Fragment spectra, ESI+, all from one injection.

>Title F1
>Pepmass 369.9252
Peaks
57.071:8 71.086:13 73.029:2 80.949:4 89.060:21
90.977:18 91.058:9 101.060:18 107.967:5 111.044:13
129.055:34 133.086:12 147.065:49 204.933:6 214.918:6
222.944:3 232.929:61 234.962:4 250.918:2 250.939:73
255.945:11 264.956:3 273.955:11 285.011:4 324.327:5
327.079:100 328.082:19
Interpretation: Fragments with one fitting formula: 129.055 C6H9O3+, 111.044 C6H7O2+, 101.060 C5H9O2+, 89.060 C4H9O2+, 71.086 C5H11+, 57.071 C4H9+. RT 46 s.

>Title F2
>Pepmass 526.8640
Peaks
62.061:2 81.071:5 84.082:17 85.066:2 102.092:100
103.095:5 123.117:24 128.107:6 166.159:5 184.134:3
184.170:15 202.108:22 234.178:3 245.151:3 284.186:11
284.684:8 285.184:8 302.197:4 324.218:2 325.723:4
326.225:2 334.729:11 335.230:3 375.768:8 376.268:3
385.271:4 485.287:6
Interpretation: Fragments with one fitting formula: 166.159 C11H20N+, 102.092 C5H12NO+, 84.082 C5H10N+, 81.071 C6H9+. RT 65 s.

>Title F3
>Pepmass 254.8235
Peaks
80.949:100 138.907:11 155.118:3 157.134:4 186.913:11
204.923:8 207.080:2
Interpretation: Probably not a sample metabolite as such: salt cluster ion, Cl4Na5+. RT 74 s.

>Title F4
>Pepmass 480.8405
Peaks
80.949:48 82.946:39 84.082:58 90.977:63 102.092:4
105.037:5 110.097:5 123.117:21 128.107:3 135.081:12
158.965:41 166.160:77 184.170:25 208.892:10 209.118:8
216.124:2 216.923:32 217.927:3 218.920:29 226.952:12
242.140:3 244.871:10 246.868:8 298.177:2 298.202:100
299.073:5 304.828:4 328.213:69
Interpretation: Fragments with one fitting formula: 166.160 C11H20N+, 110.097 C7H12N+, 84.082 C5H10N+. RT 75 s.

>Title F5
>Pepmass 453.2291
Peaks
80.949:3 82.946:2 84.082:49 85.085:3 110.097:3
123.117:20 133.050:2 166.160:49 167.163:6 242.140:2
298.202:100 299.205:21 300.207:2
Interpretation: Ion formula probably C21H35NNaO8+. What was isolated is the M+1 isotope of that ion. RT 77 s.

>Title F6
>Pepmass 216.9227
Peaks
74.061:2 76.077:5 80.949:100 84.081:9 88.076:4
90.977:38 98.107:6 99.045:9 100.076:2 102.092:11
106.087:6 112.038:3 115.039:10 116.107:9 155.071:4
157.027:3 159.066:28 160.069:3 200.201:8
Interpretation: Unknown. RT 80 s.

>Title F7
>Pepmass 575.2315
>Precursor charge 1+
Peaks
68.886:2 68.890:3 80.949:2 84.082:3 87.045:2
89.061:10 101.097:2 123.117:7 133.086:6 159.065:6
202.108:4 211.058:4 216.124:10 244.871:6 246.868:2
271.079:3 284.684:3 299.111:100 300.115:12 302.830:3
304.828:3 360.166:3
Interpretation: Ion formula probably C24H40NaO14+. RT 83 s.
Assigned peaks: 89.061 C4H9O2+ | 133.086 C6H13O3+ | 159.065 C7H11O4+ | 299.111 C12H20NaO7+

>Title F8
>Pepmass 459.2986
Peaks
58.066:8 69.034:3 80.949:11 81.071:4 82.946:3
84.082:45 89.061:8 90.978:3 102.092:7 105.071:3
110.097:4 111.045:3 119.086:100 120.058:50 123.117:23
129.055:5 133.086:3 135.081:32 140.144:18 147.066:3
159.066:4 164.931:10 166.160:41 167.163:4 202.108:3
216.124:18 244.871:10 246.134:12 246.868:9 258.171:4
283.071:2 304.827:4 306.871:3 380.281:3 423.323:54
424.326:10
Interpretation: Precursor loses HCl to 423.323. Fragments with one fitting formula: 166.160 C11H20N+, 140.144 C9H18N+, 135.081 C9H11O+, 119.086 C9H11+, 102.092 C5H12NO+, 89.061 C4H9O2+, 84.082 C5H10N+, 58.066 C3H8N+. RT 86 s.

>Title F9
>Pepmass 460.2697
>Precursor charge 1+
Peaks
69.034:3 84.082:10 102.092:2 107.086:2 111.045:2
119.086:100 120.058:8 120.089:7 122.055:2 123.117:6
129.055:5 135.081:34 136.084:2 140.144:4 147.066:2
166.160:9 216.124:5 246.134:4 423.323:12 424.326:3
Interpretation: Formula candidates: C26H38NO6+ (81% of fragment height). If C26H38NO6+: assigned ions: 216.124 C10H18NO4+, 166.160 C11H20N+, 140.144 C9H18N+, 135.081 C9H11O+, 129.055 C6H9O3+, 119.086 C9H11+, 84.082 C5H10N+. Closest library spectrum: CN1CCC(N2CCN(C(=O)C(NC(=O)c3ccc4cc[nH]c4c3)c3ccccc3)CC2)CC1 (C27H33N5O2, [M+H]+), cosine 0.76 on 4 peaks; too weak to name it. RT 87 s.

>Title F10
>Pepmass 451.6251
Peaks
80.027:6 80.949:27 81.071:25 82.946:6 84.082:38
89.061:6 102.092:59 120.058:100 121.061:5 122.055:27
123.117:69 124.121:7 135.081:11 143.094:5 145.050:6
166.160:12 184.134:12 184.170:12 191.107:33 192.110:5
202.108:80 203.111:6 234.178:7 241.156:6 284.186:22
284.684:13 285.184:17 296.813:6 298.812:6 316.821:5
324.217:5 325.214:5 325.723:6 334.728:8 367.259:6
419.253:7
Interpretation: Fragments with one fitting formula: 166.160 C11H20N+, 135.081 C9H11O+, 102.092 C5H12NO+, 89.061 C4H9O2+, 84.082 C5H10N+, 81.071 C6H9+. RT 102 s.

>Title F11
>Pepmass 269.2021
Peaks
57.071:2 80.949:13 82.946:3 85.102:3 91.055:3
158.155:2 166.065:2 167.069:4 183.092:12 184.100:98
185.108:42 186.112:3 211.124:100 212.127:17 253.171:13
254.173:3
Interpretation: Formula candidates: C18H25N2+ (64% of fragment height). The first would be C18H24N2 as [M+H]+. If C18H25N2+: peaks explained: 253.171 C17H21N2+, 211.124 C14H15N2+, 185.108 C12H13N2+, 183.092 C12H11N2+. RT 106 s.

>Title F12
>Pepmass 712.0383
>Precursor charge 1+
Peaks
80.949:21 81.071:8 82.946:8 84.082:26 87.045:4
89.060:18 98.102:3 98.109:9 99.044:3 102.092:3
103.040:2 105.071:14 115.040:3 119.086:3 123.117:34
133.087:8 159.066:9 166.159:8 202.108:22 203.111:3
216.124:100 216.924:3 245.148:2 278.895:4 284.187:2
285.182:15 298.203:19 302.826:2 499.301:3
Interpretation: Fragments with one fitting formula: 166.159 C11H20N+, 133.087 C6H13O3+, 105.071 C8H9+, 89.060 C4H9O2+, 84.082 C5H10N+, 81.071 C6H9+. RT 115 s.

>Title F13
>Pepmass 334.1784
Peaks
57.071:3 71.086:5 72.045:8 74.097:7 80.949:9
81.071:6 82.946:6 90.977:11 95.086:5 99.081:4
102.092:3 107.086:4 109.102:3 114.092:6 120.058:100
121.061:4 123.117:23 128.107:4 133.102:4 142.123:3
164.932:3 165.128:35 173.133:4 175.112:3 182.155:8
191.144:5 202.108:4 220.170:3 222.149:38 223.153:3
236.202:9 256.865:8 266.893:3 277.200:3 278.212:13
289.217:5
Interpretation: Formula candidates: C15H29NO5P+ (72% of fragment height). The first would be C15H28NO5P as [M+H]+. If C15H29NO5P+: fragment formulas: 236.202 C15H26NO+, 222.149 C13H20NO2+, 191.144 C13H19O+, 182.155 C11H20NO+, 165.128 C11H17O+, 114.092 C6H12NO+, 107.086 C8H11+, 95.086 C7H11+, 81.071 C6H9+, 74.097 C4H12N+, 72.045 C3H6NO+, 71.086 C5H11+. RT 120 s.

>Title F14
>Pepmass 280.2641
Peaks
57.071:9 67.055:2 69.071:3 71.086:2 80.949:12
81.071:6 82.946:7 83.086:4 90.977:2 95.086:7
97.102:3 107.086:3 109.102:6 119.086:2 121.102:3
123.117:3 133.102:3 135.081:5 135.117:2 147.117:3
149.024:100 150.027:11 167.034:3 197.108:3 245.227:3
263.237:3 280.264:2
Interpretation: Fragments with one fitting formula: 109.102 C8H13+, 95.086 C7H11+, 81.071 C6H9+, 57.071 C4H9+. RT 127 s.

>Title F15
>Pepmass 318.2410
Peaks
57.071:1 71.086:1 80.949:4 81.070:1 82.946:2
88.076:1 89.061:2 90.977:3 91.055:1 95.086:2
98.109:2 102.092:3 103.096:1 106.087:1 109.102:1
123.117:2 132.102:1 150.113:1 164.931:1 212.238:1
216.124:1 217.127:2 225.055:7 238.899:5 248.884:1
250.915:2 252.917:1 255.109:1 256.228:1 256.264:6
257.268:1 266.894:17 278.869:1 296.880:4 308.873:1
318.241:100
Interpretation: Ion formula C18H33NNaO2+; adduct and structure open. Another ion of the same compound would help confirm this. RT 129 s.

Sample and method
Organism or sample type: Mus musculus
Mass spectrometer: Q Exactive Plus
Dose: 0
Strain: Neuro-2a
Treatment: untreated control
Material: cells
Data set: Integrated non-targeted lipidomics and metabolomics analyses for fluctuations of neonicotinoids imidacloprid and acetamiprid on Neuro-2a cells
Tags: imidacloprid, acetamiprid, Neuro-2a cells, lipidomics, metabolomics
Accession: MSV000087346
